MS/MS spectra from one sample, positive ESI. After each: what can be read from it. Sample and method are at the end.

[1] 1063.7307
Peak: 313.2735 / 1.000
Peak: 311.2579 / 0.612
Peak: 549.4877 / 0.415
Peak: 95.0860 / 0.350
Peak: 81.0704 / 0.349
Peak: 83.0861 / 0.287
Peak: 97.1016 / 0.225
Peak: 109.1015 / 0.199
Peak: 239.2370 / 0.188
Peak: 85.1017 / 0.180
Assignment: Fragments with one fitting formula: 109.1015 C8H13+, 97.1016 C7H13+, 95.0860 C7H11+, 85.1017 C6H13+, 83.0861 C6H11+, 81.0704 C6H9+. Formula: undetermined. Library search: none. RT = 599 s

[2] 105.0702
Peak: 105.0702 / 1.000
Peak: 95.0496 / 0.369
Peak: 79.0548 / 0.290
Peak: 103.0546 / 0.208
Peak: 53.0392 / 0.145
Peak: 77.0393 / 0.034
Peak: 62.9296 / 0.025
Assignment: The ion is C8H9+. RT = 596 s

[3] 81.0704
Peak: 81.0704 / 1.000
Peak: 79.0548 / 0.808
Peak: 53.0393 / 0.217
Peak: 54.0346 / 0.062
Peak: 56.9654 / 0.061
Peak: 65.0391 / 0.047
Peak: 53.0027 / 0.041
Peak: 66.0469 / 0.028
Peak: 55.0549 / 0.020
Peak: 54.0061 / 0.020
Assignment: Precursor loses C2H4 to 53.0393. Fragments with one fitting formula: 79.0548 C6H7+, 65.0391 C5H5+. Formula: undetermined. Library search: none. RT = 599 s

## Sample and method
Species: Synechococcus elongatus
Instrument: Q Exactive HF
Study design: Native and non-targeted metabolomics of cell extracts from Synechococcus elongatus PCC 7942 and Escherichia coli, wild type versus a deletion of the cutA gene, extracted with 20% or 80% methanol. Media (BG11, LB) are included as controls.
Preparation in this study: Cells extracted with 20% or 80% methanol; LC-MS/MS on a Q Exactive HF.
Extract: 20% methanol
Strain: PCC 7942
Genotype: wild type
Study: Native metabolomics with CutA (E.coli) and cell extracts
